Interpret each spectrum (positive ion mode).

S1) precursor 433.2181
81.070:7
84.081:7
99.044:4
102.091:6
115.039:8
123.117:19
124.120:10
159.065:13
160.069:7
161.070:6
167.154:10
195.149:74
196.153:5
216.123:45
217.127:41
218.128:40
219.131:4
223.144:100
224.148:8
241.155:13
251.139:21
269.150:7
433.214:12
Low-mass fragments fit 167.154 C10H19N2+, 159.065 C7H11O4+, 123.117 C9H15+, 115.039 C5H7O3+, 102.091 C5H12NO+, 84.081 C5H10N+, 81.070 C6H9+. Formula: undetermined. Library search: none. It comes off at 3.3 min.

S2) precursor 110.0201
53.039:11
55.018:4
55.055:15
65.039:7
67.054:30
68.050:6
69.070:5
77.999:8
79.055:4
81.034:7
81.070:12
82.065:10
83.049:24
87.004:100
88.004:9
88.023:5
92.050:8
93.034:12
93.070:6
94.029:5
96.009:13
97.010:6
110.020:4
Low-mass fragments fit 65.039 C5H5+. Formula: undetermined. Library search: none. It comes off at 3.3 min.

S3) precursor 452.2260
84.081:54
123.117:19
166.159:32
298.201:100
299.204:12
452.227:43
Tentatively COC(=O)CCC(=O)OCCN1C(C)(C)CC(OC(=O)CCC(=O)OC)CC1(C)C (C21H35NO8, [M+Na]+). Estimated probability 0.52. It comes off at 3.3 min.
Structure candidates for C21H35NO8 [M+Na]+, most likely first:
  52% COC(=O)CCC(=O)OCCN1C(C)(C)CC(OC(=O)CCC(=O)OC)CC1(C)C
  48% none of these
Peak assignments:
  84.081 = C5H10N+
  123.117 = C9H15+
  166.159 = C11H20N+
  298.201 = C16H28NO4+
  452.227 = C21H35NNaO8+ precursor

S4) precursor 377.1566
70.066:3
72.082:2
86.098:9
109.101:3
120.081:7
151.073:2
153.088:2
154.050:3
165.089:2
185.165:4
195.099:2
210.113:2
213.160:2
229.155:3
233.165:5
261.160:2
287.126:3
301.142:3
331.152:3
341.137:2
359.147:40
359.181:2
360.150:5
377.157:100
Losses from the precursor: H2O to 359.147. Low-mass fragments fit 154.050 C7H8NO3+, 120.081 C8H10N+, 109.101 C8H13+. Possible markers: 120.081 (phenylalanine immonium). Formula: undetermined. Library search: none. It comes off at 3.3 min.

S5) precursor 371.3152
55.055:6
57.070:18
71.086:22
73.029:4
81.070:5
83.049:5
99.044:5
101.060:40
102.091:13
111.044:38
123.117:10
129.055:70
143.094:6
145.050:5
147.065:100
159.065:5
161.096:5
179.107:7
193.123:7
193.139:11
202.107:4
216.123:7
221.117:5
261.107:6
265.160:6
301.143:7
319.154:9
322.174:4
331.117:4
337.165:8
Likely Di(2-ethylhexyl) adipate, CCCCC(CC)COC(=O)CCCCC(=O)OCC(CC)CCCC (C22H42O4, [M+H]+). Class: Fatty Acyls. Estimated probability 0.84. It comes off at 3.3 min.
Structure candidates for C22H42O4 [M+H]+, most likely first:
  84% Di(2-ethylhexyl) adipate, CCCCC(CC)COC(=O)CCCCC(=O)OCC(CC)CCCC
  16% none of these
Peak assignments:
  55.055 = C4H7+
  57.070 = C4H9+ (piece *CCCC)
  71.086 = C5H11+
  73.029 = C3H5O2+
  81.070 = C6H9+
  83.049 = C5H7O+
  99.044 = C5H7O2+
  101.060 = C5H9O2+
  111.044 = C6H7O2+
  123.117 = C9H15+
  129.055 = C6H9O3+
  145.050 = C6H9O4+
  147.065 = C6H11O4+
  159.065 = C7H11O4+
  161.096 = C11H13O+
  179.107 = C11H15O2+
  193.123 = C12H17O2+

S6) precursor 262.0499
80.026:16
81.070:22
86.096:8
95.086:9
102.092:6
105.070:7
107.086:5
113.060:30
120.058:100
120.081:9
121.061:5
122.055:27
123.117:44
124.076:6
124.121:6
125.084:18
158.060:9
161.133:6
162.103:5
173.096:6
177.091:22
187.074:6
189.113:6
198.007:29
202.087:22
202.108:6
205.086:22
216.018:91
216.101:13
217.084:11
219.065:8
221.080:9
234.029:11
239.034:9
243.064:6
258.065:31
Low-mass fragments fit 124.076 C7H10NO+, 120.081 C8H10N+, 113.060 C6H9O2+, 81.070 C6H9+. Formula: undetermined. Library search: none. It comes off at 3.3 min.

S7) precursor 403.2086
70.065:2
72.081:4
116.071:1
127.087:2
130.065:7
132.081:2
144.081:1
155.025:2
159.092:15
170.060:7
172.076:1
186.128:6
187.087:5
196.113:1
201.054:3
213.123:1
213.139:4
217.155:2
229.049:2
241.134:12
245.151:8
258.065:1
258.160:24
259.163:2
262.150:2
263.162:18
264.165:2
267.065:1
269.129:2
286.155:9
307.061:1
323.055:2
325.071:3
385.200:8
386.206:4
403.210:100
Ion C21H32NaO6+, likely [M+Na]+ of C21H32O6; structure open. It comes off at 3.4 min.

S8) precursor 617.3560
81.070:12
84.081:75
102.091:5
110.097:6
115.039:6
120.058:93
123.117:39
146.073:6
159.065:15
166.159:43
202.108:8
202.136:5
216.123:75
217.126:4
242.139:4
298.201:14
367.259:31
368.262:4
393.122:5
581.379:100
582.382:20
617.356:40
Losses from the precursor: HCl to 581.379. Low-mass fragments fit 166.159 C11H20N+, 159.065 C7H11O4+, 123.117 C9H15+, 115.039 C5H7O3+, 110.097 C7H12N+, 102.091 C5H12NO+, 84.081 C5H10N+, 81.070 C6H9+. Possible markers: 84.081 (lysine or pipecolate immonium). Formula: undetermined. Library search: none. It comes off at 3.4 min.

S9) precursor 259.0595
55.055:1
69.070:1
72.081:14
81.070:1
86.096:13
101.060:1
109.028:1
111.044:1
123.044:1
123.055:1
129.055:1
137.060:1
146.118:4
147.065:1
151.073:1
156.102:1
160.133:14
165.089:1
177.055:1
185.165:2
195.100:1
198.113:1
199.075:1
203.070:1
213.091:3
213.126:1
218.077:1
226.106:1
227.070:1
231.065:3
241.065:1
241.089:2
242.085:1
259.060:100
Losses from the precursor: CO to 231.065. Low-mass fragments fit 147.065 C6H11O4+, 137.060 C8H9O2+, 129.055 C6H9O3+, 111.044 C6H7O2+, 109.028 C6H5O2+, 101.060 C5H9O2+, 81.070 C6H9+, 72.081 C4H10N+, 69.070 C5H9+, 55.055 C4H7+. Formula: undetermined. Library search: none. It comes off at 3.4 min.

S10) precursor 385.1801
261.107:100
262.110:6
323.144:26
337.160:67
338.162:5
Best ion formula, uncertain: C13H26N6NaO6+. Estimated probability 0.67. It comes off at 3.4 min.
Structure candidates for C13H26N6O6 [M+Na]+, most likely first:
  32% COCN(COC)c1nc(N(CO)CO)nc(N(COC)COC)n1
  12% COCN(CO)c1nc(N(CO)COC)nc(N(COC)COC)n1
  56% none of these
Peak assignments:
  261.107 = C8H15N5O5+•
  323.144 = C11H20N6NaO4+ loss of C2H6O2
  337.160 = C12H22N6NaO4+ loss of CH4O2

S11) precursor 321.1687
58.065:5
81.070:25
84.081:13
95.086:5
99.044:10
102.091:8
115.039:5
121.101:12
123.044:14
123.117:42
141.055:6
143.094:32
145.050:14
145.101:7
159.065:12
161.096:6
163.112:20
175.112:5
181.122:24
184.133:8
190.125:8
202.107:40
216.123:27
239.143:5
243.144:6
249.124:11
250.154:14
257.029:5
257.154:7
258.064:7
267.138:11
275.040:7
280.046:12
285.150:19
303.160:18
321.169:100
Losses from the precursor: 3 H2O to 267.138, CH2O2 + H2O to 257.154, C6H10O4 to 175.112. Low-mass fragments fit 163.112 C11H15O+, 159.065 C7H11O4+, 145.101 C11H13+, 145.050 C6H9O4+, 141.055 C7H9O3+, 123.117 C9H15+, 123.044 C7H7O2+, 121.101 C9H13+, 115.039 C5H7O3+, 102.091 C5H12NO+, 99.044 C5H7O2+, 95.086 C7H11+, 84.081 C5H10N+, 81.070 C6H9+, 58.065 C3H8N+. Possible markers: 84.081 (lysine or pipecolate immonium). Formula: undetermined. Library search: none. It comes off at 3.4 min.

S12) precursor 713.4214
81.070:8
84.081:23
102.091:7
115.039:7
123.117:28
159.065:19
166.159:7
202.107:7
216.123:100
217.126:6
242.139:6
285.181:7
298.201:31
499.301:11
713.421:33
Best ion formula, uncertain: C36H61N2O12+. Estimated probability 0.67. It comes off at 3.4 min.
Peak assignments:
  81.070 = C6H9+
  84.081 = C5H10N+
  102.091 = C5H12NO+
  115.039 = C5H7O3+
  123.117 = C9H15+
  159.065 = C7H11O4+
  166.159 = C11H20N+
  202.107 = C9H16NO4+
  216.123 = C10H18NO4+
  242.139 = C12H20NO4+
  285.181 = C14H25N2O4+
  298.201 = C16H28NO4+
  499.301 = C25H43N2O8+
  713.421 = C36H61N2O12+ precursor

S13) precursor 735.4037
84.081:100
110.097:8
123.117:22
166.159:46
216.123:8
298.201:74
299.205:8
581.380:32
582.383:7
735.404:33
Low-mass fragments fit 166.159 C11H20N+, 123.117 C9H15+, 110.097 C7H12N+, 84.081 C5H10N+. Possible markers: 84.081 (lysine or pipecolate immonium). Formula: undetermined. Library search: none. It comes off at 3.4 min.

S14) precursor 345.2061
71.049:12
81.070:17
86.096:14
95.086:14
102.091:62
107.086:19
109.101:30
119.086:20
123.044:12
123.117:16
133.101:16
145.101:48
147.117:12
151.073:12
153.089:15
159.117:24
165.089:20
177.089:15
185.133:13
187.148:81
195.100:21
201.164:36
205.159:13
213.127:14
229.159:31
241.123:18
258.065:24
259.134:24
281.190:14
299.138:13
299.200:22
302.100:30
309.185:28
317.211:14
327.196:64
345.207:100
Losses from the precursor: H2O to 327.196, CO to 317.211, 2 H2O to 309.185, CH2O2 to 299.200. Low-mass fragments fit 159.117 C12H15+, 147.117 C11H15+, 145.101 C11H13+, 133.101 C10H13+, 123.117 C9H15+, 123.044 C7H7O2+, 119.086 C9H11+, 109.101 C8H13+, 107.086 C8H11+, 102.091 C5H12NO+, 95.086 C7H11+, 86.096 C5H12N+, 81.070 C6H9+, 71.049 C4H7O+. Possible markers: 86.096 (leucine or isoleucine immonium). Formula: undetermined. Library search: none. It comes off at 3.5 min.

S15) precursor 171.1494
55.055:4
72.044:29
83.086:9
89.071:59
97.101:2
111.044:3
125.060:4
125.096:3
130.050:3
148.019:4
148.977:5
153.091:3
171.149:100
Tentatively 3-Cyclohexyl-1,1-dimethylurea, CN(C)C(=O)NC1CCCCC1 (C9H18N2O, [M+H]+). Estimated probability 0.63. It comes off at 3.5 min.
Structure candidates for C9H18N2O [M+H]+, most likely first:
  63% 3-Cyclohexyl-1,1-dimethylurea, CN(C)C(=O)NC1CCCCC1
  37% none of these
Peak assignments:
  55.055 = C4H7+
  72.044 = C3H6NO+ loss of C6H13N
  83.086 = C6H11+ loss of C3H8N2O
  89.071 = C3H9N2O+ loss of C6H10
  97.101 = C7H13+ loss of C2H6N2O
  125.096 = C8H13O+ loss of CH6N2
  171.149 = C9H19N2O+ precursor

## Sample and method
Species: Alternaria
MS platform: Q Exactive
Preparation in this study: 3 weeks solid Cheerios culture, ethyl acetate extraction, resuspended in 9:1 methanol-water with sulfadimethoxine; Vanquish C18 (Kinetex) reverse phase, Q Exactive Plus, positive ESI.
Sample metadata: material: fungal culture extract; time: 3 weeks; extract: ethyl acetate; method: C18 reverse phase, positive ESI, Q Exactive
Dataset: Chemical and Genetic Fungal Diversity
Keywords: LCMS, ALTERNARIA
Repository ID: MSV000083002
